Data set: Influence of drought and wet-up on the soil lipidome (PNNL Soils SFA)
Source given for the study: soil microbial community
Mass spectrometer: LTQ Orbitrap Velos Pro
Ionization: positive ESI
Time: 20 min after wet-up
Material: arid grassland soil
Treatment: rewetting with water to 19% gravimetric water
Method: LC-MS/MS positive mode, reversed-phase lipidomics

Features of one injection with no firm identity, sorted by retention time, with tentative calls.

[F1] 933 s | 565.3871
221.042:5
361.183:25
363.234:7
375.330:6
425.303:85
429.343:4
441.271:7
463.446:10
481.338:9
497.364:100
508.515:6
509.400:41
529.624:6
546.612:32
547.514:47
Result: Tentative composition C36H53O5+. A better scan would help confirm this.

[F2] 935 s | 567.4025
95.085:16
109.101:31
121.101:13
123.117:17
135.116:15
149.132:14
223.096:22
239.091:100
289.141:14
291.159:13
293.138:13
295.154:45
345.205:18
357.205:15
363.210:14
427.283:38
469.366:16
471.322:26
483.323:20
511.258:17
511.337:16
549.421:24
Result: Tentative formulas, best first: C36H55O5+ (score 0.76, explains 82%). Assuming C36H55O5+: fragment formulas: 483.323 C34H43O2+, 471.322 C33H43O2+, 469.366 C31H49O3+, 427.283 C27H39O4+, 357.205 C22H29O4+, 345.205 C21H29O4+, 295.154 C16H23O5+, 293.138 C16H21O5+, 291.159 C17H23O4+, 289.141 C17H21O4+, 239.091 C12H15O5+, 223.096 C12H15O4+, 149.132 C11H17+, 135.116 C10H15+, 123.117 C9H15+, 121.101 C9H13+, 109.101 C8H13+, 95.085 C7H11+.

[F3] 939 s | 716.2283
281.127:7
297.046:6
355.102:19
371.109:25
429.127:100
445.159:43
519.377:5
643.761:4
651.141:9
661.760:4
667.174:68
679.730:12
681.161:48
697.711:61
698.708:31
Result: Likely siloxane background ion. A better scan would help confirm this. (p = 0.93)

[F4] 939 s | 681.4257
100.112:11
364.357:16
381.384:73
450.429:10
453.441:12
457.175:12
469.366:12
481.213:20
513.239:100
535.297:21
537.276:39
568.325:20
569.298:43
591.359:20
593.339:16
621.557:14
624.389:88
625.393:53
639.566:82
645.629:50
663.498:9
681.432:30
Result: Fragments with one fitting formula: 100.112 C6H14N+.

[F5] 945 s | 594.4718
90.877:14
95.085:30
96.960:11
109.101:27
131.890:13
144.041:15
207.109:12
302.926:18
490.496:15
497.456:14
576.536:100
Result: Ion C35H64NO6+, likely [M+NH4]+ of C35H60O6; structure open.

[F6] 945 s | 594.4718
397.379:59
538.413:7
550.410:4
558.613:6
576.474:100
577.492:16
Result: Tentative composition C35H64NO6+.

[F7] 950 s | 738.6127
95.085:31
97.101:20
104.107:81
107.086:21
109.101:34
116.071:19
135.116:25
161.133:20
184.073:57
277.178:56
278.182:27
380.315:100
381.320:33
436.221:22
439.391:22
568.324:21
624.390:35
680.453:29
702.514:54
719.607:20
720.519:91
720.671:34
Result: Fragments with one fitting formula: 135.116 C10H15+, 116.071 C5H10NO2+, 109.101 C8H13+, 107.086 C8H11+, 104.107 C5H14NO+, 97.101 C7H13+, 95.085 C7H11+. Possible markers: 104.107 (choline).

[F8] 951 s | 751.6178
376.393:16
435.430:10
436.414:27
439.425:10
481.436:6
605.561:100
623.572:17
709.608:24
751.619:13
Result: Tentative formulas, best first: C44H83N2O7+ (score 0.34, explains 100%). Mass differences fit C2H2O to 709.608, C6H10O4 to 605.561.

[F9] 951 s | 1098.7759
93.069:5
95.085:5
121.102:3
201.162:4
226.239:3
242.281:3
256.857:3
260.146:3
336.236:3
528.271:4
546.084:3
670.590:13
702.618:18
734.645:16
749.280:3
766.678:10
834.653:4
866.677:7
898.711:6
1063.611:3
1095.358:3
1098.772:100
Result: Fragments with one fitting formula: 121.102 C9H13+, 95.085 C7H11+, 93.069 C7H9+.

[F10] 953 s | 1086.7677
593.461:5
625.603:4
626.421:5 [C41H56NO4+]
643.404:21 [C37H57NO8+•]
644.463:42 [C39H64O7+•]
645.458:30 [C38H63NO7+•]
661.425:44 [C45H57O4+]
662.456:100 [C45H60NO3+]
663.467:80 [C38H65NO8+•]
921.854:5
1051.050:5
1068.879:44
Result: Tentative composition C70H104NO8+. This ion alone may not settle the call. (p = 0.63)

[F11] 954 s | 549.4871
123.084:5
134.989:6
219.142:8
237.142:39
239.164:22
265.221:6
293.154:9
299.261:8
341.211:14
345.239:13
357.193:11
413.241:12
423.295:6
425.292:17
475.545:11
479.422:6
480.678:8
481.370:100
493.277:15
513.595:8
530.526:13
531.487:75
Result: Composition C35H65O4+; not identified further. A better scan would help confirm this. Much of the strong signal is not assigned to this ion.

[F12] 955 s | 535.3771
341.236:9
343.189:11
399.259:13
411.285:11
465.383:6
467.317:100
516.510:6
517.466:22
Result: Tentative composition C35H51O4+.

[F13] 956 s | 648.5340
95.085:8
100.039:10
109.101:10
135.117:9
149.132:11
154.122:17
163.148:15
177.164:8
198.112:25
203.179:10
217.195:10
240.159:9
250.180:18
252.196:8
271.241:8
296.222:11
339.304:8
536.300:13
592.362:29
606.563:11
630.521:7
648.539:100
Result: Fragments with one fitting formula: 163.148 C12H19+, 154.122 C9H16NO+, 149.132 C11H17+, 135.117 C10H15+, 109.101 C8H13+, 100.039 C4H6NO2+, 95.085 C7H11+.

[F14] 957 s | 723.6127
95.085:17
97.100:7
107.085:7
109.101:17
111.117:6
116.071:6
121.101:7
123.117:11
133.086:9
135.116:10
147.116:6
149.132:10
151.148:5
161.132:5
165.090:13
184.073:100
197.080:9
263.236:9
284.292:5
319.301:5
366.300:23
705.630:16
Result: Fragments with one fitting formula: 161.132 C12H17+, 151.148 C11H19+, 149.132 C11H17+, 147.116 C11H15+, 135.116 C10H15+, 133.086 C6H13O3+, 123.117 C9H15+, 121.101 C9H13+, 116.071 C5H10NO2+, 111.117 C8H15+, 109.101 C8H13+, 107.085 C8H11+, 97.100 C7H13+, 95.085 C7H11+.

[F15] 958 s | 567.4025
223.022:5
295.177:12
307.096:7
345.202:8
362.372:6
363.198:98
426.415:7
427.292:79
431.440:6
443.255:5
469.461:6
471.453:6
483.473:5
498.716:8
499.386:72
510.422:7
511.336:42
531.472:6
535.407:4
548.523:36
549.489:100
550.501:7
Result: Composition C36H55O5+; not identified further. A better scan would help confirm this. Much of the strong signal is not assigned to this ion.
